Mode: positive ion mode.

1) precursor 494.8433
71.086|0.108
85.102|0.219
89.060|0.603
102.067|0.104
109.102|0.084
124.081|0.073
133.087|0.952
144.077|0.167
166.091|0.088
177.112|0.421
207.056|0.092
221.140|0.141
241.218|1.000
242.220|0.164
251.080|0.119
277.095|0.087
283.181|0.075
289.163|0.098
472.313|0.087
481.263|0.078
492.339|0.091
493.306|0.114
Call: By mass alone: 109.102 C8H13+, 89.060 C4H9O2+, 85.102 C6H13+, 71.086 C5H11+. Elutes at 7.2 min.

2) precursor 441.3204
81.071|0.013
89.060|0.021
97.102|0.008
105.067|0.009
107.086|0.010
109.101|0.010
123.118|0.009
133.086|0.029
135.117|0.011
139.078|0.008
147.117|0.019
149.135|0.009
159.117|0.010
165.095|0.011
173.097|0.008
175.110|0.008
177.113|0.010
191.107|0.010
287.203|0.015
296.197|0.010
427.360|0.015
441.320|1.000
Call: By mass alone: 149.135 C11H17+, 123.118 C9H15+, 107.086 C8H11+, 97.102 C7H13+, 89.060 C4H9O2+, 81.071 C6H9+. Elutes at 7.2 min.

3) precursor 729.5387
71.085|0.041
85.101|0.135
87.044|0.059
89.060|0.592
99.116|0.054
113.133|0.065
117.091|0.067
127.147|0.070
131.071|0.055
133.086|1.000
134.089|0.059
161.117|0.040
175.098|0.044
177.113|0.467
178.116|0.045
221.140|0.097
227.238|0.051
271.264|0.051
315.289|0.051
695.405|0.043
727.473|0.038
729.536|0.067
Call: Tentatively CCCCCCCCCCCCCOCCOCCOCCOCCOCCOCCOCCOCCOCCOCCOCCOCCO or a related isomer (C37H76O13, [M+H]+). (p = 0.51). Elutes at 7.2 min.
Peak assignments: m/z 71.085 C5H11+; m/z 85.101 C6H13+; m/z 87.044 C4H7O2+; m/z 89.060 C4H9O2+; m/z 99.116 C7H15+; m/z 113.133 C8H17+; m/z 117.091 C6H13O2+; m/z 127.147 C9H19+; m/z 131.071 C6H11O3+; m/z 133.086 C6H13O3+; m/z 175.098 C8H15O4+; m/z 177.113 C8H17O4+; m/z 221.140 C10H21O5+; m/z 227.238 C15H31O+; m/z 271.264 C17H35O2+; m/z 315.289 C19H39O3+; m/z 729.536 C37H77O13+ (precursor)
Chance of each structure for C37H76O13 [M+H]+: CCCCCCCCCCCCCOCCOCCOCCOCCOCCOCCOCCOCCOCCOCCOCCOCCO: 36%; CC(C)CCCCCCCCCCOCCOCCOCCOCCOCCOCCOCCOCCOCCOCCOCCOCCO: 6%; CCCCCCC(CCCCC)COCCOCCOCCOCCOCCOCCOCCOCCOCCOCCOCCOCCO: 5%; CCCCCCCC(CCCCC)OCCOCCOCCOCCOCCOCCOCCOCCOCCOCCOCCOCCO: 4%; something else: 49%

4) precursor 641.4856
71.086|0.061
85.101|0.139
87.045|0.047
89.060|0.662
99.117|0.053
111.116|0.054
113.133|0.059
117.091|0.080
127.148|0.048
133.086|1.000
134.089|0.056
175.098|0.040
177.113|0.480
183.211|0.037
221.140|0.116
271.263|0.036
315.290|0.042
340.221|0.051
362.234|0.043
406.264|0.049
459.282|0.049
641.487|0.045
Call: Tentatively C13-Alcohol-10-ethoxylate, CCCCCCCCCCCCCOCCOCCOCCOCCOCCOCCOCCOCCOCCOCCO or a related isomer (C33H68O11, [M+H]+). (p = 0.51). Elutes at 7.3 min.
Peak assignments: m/z 71.086 C5H11+; m/z 85.101 C6H13+; m/z 87.045 C4H7O2+; m/z 89.060 C4H9O2+; m/z 99.117 C7H15+; m/z 111.116 C8H15+; m/z 113.133 C8H17+; m/z 117.091 C6H13O2+; m/z 127.148 C9H19+; m/z 133.086 C6H13O3+; m/z 175.098 C8H15O4+; m/z 177.113 C8H17O4+; m/z 221.140 C10H21O5+; m/z 315.290 C19H39O3+; m/z 459.282 C20H43O11+; m/z 641.487 C33H69O11+ (precursor)
Chance of each structure for C33H68O11 [M+H]+: C13-Alcohol-10-ethoxylate, CCCCCCCCCCCCCOCCOCCOCCOCCOCCOCCOCCOCCOCCOCCO: 34%; CC(C)CCCCCCCCCCOCCOCCOCCOCCOCCOCCOCCOCCOCCOCCO: 3%; something else: 63%

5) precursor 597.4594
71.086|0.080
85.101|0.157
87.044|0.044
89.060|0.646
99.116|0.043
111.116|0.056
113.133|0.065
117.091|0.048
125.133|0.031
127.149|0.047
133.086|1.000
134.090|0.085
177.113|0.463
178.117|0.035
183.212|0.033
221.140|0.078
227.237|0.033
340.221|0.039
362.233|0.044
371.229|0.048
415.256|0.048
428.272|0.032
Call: Likely formula C31H64O10 ([M+H]+, ion C31H65O10+). (p = 0.82). Elutes at 7.3 min.
Peak assignments: m/z 71.086 C5H11+; m/z 85.101 C6H13+; m/z 87.044 C4H7O2+; m/z 89.060 C4H9O2+; m/z 99.116 C7H15+; m/z 111.116 C8H15+; m/z 113.133 C8H17+; m/z 117.091 C6H13O2+; m/z 127.149 C9H19+; m/z 133.086 C6H13O3+; m/z 177.113 C8H17O4+; m/z 221.140 C10H21O5+; m/z 371.229 C16H35O9+; m/z 415.256 C18H39O10+
Chance of each structure for C31H64O10 [M+H]+: CCCCCCCCCCCCCOCCOCCOCCOCCOCCOCCOCCOCCOCCO: 35%; CCCCCCCCCCC(C)COCCOCCOCCOCCOCCOCCOCCOCCOCCO: 4%; CC(C)CCCCCCCCCCOCCOCCOCCOCCOCCOCCOCCOCCOCCO: 4%; CCCCCCCC(CCCCC)OCCOCCOCCOCCOCCOCCOCCOCCOCCO: 3%; something else: 54%

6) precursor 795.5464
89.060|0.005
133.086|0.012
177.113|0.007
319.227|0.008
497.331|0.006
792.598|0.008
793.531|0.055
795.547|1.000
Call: Ion formula probably C39H80NaO14+. Another ion of the same compound would help confirm this. Elutes at 7.2 min.

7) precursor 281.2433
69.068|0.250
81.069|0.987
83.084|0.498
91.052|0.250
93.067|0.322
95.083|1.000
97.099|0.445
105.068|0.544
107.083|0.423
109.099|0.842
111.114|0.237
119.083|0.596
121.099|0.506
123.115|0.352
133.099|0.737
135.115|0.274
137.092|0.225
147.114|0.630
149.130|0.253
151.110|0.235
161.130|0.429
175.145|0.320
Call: Not annotated. Elutes at 6.7 min.

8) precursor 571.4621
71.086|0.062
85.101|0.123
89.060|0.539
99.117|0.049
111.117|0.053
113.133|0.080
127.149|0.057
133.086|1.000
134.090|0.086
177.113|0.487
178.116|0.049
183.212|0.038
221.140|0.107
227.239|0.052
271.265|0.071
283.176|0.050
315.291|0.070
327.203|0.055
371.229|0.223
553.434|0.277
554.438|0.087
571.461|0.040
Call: By mass alone: 127.149 C9H19+, 113.133 C8H17+, 111.117 C8H15+, 89.060 C4H9O2+, 85.101 C6H13+, 71.086 C5H11+. Elutes at 7.3 min.

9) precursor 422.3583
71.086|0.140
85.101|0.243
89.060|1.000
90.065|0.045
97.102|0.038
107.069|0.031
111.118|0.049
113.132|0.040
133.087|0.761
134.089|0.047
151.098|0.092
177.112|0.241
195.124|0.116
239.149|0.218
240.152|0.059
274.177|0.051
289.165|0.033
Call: Ion formula probably C23H49O6+. What was isolated is the M+1 isotope of that ion. (p = 0.67). Elutes at 7.4 min.

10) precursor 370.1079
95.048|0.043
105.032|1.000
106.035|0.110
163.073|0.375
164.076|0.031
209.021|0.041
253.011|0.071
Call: Ranked ion formulas (unconfirmed): C16H18F2N3O3S+ 0.84. If right, neutral C16H17F2N3O3S, [M+H]+. Elutes at 6.8 min.

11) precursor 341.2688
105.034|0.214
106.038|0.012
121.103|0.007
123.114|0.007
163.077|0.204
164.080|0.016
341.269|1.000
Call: Ranked ion formulas (unconfirmed): C20H37O4+ 0.49; C18H38NaO4+ 0.09. Elutes at 7.0 min.

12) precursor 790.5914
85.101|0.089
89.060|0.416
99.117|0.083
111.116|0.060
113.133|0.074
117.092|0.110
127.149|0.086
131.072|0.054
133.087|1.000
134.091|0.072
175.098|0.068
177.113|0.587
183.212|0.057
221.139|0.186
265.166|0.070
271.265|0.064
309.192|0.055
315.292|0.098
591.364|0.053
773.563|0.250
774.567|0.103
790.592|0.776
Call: Likely formula C39H80O14 ([M+NH4]+, ion C39H84NO14+). (p = 0.90). Elutes at 7.2 min.
Peak assignments: m/z 85.101 C6H13+; m/z 89.060 C4H9O2+; m/z 99.117 C7H15+; m/z 111.116 C8H15+; m/z 113.133 C8H17+; m/z 117.092 C6H13O2+; m/z 127.149 C9H19+; m/z 131.072 C6H11O3+; m/z 133.087 C6H13O3+; m/z 175.098 C8H15O4+; m/z 177.113 C8H17O4+; m/z 183.212 C13H27+; m/z 221.139 C10H21O5+; m/z 265.166 C12H25O6+; m/z 271.265 C17H35O2+; m/z 309.192 C14H29O7+; m/z 315.292 C19H39O3+; m/z 591.364 C26H55O14+; m/z 773.563 C39H81O14+ (NH3 lost); m/z 790.592 C39H84NO14+ (precursor)
Chance of each structure for C39H80O14 [M+NH4]+: CCCCCCCCCCCCCOCCOCCOCCOCCOCCOCCOCCOCCOCCOCCOCCOCCOCCO: 37%; CC(C)CCCCCCCCCCOCCOCCOCCOCCOCCOCCOCCOCCOCCOCCOCCOCCOCCO: 6%; something else: 57%

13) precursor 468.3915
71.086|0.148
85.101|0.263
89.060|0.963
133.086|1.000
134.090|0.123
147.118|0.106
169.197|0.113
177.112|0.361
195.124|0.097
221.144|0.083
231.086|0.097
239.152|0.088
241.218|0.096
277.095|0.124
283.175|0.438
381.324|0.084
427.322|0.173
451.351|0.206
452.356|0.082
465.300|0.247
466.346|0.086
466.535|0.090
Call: Ion formula probably C24H54NO7+. (p = 0.57). Elutes at 7.1 min.
Peak assignments: m/z 71.086 C5H11+; m/z 85.101 C6H13+; m/z 147.118 C11H15+; m/z 169.197 C12H25+; m/z 195.124 C8H19O5+; m/z 239.152 C10H23O6+; m/z 241.218 C15H29O2+; m/z 283.175 C12H27O7+
Chance of each structure for C24H50O7 [M+NH4]+: Hexaethylene glycol monododecyl ether, CCCCCCCCCCCCOCCOCCOCCOCCOCCOCCO: 39%; something else: 61%

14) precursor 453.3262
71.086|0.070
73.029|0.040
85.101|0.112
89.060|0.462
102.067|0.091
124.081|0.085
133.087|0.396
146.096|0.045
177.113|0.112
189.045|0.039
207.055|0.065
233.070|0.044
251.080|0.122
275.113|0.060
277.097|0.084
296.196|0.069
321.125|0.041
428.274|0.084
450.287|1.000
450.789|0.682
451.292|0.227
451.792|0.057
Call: By mass alone: 89.060 C4H9O2+, 85.101 C6H13+, 71.086 C5H11+. Elutes at 7.4 min.

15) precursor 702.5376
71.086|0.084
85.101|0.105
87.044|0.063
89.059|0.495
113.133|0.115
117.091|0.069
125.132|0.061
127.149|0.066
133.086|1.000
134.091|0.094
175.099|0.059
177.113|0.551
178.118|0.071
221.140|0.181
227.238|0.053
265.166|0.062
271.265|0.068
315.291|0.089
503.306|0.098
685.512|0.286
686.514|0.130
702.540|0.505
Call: Tentatively CCCCCCCCCCCCCOCCOCCOCCOCCOCCOCCOCCOCCOCCOCCOCCO or a related isomer (C35H72O12, [M+NH4]+). (p = 0.51). Elutes at 7.2 min.
Peak assignments: m/z 71.086 C5H11+; m/z 85.101 C6H13+; m/z 87.044 C4H7O2+; m/z 89.059 C4H9O2+; m/z 113.133 C8H17+; m/z 117.091 C6H13O2+; m/z 125.132 C9H17+; m/z 127.149 C9H19+; m/z 133.086 C6H13O3+; m/z 175.099 C8H15O4+; m/z 177.113 C8H17O4+; m/z 221.140 C10H21O5+; m/z 227.238 C15H31O+; m/z 265.166 C12H25O6+; m/z 271.265 C17H35O2+; m/z 315.291 C19H39O3+; m/z 503.306 C22H47O12+; m/z 685.512 C35H73O12+ (NH3 lost); m/z 702.540 C35H76NO12+ (precursor)
Chance of each structure for C35H72O12 [M+NH4]+: CCCCCCCCCCCCCOCCOCCOCCOCCOCCOCCOCCOCCOCCOCCOCCO: 41%; CC(C)CCCCCCCCCCOCCOCCOCCOCCOCCOCCOCCOCCOCCOCCOCCO: 7%; something else: 52%

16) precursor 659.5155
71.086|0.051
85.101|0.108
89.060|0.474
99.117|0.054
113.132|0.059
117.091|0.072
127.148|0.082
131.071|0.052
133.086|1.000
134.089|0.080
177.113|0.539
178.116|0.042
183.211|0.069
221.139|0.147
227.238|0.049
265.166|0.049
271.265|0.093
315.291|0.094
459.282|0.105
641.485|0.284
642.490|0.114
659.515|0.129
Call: By mass alone: 127.148 C9H19+, 113.132 C8H17+, 99.117 C7H15+, 89.060 C4H9O2+, 85.101 C6H13+, 71.086 C5H11+. Elutes at 7.3 min.

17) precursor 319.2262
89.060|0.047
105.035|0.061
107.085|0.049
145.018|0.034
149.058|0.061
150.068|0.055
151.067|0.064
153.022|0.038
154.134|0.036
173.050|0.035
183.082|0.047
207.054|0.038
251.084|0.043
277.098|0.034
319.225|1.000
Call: Ion formula probably C20H31O3+. A better scan would help confirm this. Elutes at 7.1 min.

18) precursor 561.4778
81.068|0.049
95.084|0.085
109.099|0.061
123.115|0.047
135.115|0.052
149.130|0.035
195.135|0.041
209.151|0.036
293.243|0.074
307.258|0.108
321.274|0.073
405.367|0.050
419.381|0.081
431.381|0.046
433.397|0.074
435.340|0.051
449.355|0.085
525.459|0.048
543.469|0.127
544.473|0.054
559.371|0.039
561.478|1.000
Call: Neutral losses: H2O to 543.469, 2 H2O to 525.459. Elutes at 6.8 min.

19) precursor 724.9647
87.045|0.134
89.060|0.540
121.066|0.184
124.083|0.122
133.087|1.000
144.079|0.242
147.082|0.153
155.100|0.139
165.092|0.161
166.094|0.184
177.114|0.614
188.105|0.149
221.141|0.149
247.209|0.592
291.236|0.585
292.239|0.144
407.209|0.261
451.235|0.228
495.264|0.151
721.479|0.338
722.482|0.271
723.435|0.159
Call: By mass alone: 89.060 C4H9O2+, 87.045 C4H7O2+. Elutes at 7.0 min.

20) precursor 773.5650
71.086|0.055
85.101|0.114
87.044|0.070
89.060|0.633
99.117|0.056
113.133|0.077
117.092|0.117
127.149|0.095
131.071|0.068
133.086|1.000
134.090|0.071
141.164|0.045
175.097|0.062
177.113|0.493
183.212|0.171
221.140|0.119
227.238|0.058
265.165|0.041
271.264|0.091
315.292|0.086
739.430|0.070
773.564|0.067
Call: Ion formula probably C39H81O14+. Another ion of the same compound would help confirm this. (p = 0.73). Elutes at 7.4 min.
Peak assignments: m/z 71.086 C5H11+; m/z 85.101 C6H13+; m/z 87.044 C4H7O2+; m/z 89.060 C4H9O2+; m/z 99.117 C7H15+; m/z 113.133 C8H17+; m/z 117.092 C6H13O2+; m/z 127.149 C9H19+; m/z 131.071 C6H11O3+; m/z 133.086 C6H13O3+; m/z 141.164 C10H21+; m/z 175.097 C8H15O4+; m/z 177.113 C8H17O4+; m/z 183.212 C13H27+; m/z 221.140 C10H21O5+; m/z 227.238 C15H31O+; m/z 265.165 C12H25O6+; m/z 271.264 C17H35O2+; m/z 315.292 C19H39O3+; m/z 773.564 C39H81O14+ (precursor)

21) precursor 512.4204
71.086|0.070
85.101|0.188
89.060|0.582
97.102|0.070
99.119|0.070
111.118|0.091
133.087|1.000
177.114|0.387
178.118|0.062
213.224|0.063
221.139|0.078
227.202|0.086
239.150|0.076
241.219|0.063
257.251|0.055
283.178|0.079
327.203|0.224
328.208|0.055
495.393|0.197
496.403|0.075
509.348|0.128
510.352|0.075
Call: Tentatively Dodecylheptaglycol, CCCCCCCCCCCCOCCOCCOCCOCCOCCOCCOCCO or a related isomer (C26H54O8, [M+NH4]+). (p = 0.67). Elutes at 7.0 min.
Peak assignments: m/z 71.086 C5H11+; m/z 85.101 C6H13+; m/z 89.060 C4H9O2+; m/z 97.102 C7H13+; m/z 99.119 C7H15+; m/z 111.118 C8H15+; m/z 133.087 C6H13O3+; m/z 177.114 C8H17O4+; m/z 221.139 C10H21O5+; m/z 227.202 C14H27O2+; m/z 239.150 C10H23O6+; m/z 241.219 C15H29O2+; m/z 257.251 C16H33O2+; m/z 283.178 C12H27O7+; m/z 327.203 C14H31O8+; m/z 495.393 C26H55O8+ (NH3 lost)
Chance of each structure for C26H54O8 [M+NH4]+: Dodecylheptaglycol, CCCCCCCCCCCCOCCOCCOCCOCCOCCOCCOCCO: 67%; something else: 33%

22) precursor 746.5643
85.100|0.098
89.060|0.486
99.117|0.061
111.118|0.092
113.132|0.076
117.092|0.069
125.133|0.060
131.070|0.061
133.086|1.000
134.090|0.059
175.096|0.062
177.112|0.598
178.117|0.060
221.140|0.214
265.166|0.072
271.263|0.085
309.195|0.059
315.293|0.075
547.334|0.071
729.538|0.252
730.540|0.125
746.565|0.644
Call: Ion formula probably C37H80NO13+. (p = 0.53). Elutes at 7.2 min.
Peak assignments: m/z 85.100 C6H13+; m/z 89.060 C4H9O2+; m/z 99.117 C7H15+; m/z 111.118 C8H15+; m/z 113.132 C8H17+; m/z 117.092 C6H13O2+; m/z 125.133 C9H17+; m/z 131.070 C6H11O3+; m/z 133.086 C6H13O3+; m/z 175.096 C8H15O4+; m/z 177.112 C8H17O4+; m/z 221.140 C10H21O5+; m/z 265.166 C12H25O6+; m/z 271.263 C17H35O2+; m/z 547.334 C24H51O13+; m/z 729.538 C37H77O13+ (NH3 lost); m/z 746.565 C37H80NO13+ (precursor)
Chance of each structure for C37H76O13 [M+NH4]+: CCCCCCCCCCCCCOCCOCCOCCOCCOCCOCCOCCOCCOCCOCCOCCOCCO: 28%; CC(C)CCCCCCCCCCOCCOCCOCCOCCOCCOCCOCCOCCOCCOCCOCCOCCO: 4%; CCCCCCC(CCCCC)COCCOCCOCCOCCOCCOCCOCCOCCOCCOCCOCCOCCO: 3%; something else: 65%

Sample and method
Source: Homo sapiens
Mass spectrometer: maXis
Preparation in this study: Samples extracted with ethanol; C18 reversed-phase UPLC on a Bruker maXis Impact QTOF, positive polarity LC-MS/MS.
Clinical group: healthy late preterm infant
Material: oral cavity swab
Method: C18 RP-UPLC maXis Impact positive mode
Keywords: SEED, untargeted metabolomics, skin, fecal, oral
